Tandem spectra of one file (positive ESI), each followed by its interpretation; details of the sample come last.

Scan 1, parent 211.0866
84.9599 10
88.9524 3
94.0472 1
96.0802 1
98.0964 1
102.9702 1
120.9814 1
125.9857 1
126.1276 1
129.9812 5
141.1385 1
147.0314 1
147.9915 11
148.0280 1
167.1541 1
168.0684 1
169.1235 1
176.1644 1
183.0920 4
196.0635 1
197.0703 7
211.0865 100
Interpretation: Ion formula probably C13H11N2O+. The call may need more than this one scan. RT 371 s.

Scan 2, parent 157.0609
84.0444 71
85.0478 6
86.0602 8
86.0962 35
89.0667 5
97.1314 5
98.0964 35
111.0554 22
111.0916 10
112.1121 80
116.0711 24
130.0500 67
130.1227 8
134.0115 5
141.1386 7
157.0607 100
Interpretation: The ion is C6H9N2O3+. RT 326 s.

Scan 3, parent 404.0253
81.0337 4
97.0284 11 C5H5O2+
112.0505 100 C4H6N3O+ (piece *n1ccc(=N)nc1O)
113.0543 4
162.0659 4 C8H8N3O+
216.7661 3
306.0499 10 C9H13N3O7P+ (piece *P(=O)(O)OCC1OC(n2ccc(=N)nc2O)C(O)C1O)
307.0314 3
Interpretation: Likely Cytidine 5'-diphosphate, N=c1ccn(C2OC(COP(=O)(O)OP(=O)(O)O)C(O)C2O)c(O)n1 (C9H15N3O11P2, [M+H]+). Class: Pyrimidine nucleotides. Estimated probability 0.87. RT 363 s.
Chance of each structure for C9H15N3O11P2 [M+H]+: Cytidine 5'-diphosphate, N=c1ccn(C2OC(COP(=O)(O)OP(=O)(O)O)C(O)C2O)c(O)n1 87%; O=c1nccc(NC2OC(COP(=O)(O)OP(=O)(O)O)C(O)C2O)[nH]1 5%; other 8%

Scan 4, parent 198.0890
86.0965 71 C5H12N+
87.0999 6
95.0603 9
100.0759 5 C5H10NO+ (CH7O3P lost)
112.9997 8 CH6O4P+ (C5H11N lost)
123.0802 6
125.1068 1
134.0119 2
139.0154 100 C3H8O4P+ (C3H9N lost)
140.0192 4
154.1336 5
184.0732 9 C5H15NO4P+ (CH2 lost)
198.0890 94 precursor
Interpretation: The ion is C6H17NO4P+. Estimated probability 1.00. RT 405 s.
Chance of each structure for C6H16NO4P [M+H]+: 2-[hydroxy(methoxy)phosphoryl]oxyethyl-trimethylazanium, COP(=O)([O-])OCC[N+](C)(C)C 30%; other 70%

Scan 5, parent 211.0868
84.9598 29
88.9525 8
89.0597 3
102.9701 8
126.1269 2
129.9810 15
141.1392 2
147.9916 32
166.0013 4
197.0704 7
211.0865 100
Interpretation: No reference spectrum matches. No confident formula. RT 447 s.

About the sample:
Organism or sample type: Homo sapiens
Acquired on: Q Exactive
Study design: Sputum methanol extracts from cystic fibrosis patients treated with tobramycin were analysed by HILIC LC-MS/MS to detect tobramycin and its metabolites. Some patients had Aspergillus reads in oxygen experiments and others did not. Each patient has five replicate injections.
Treatment: tobramycin
Clinical group: cystic fibrosis
Extract: methanol, then water/methanol 4:1
Material: sputum
Method: HILIC positive DDA Q Exactive
Data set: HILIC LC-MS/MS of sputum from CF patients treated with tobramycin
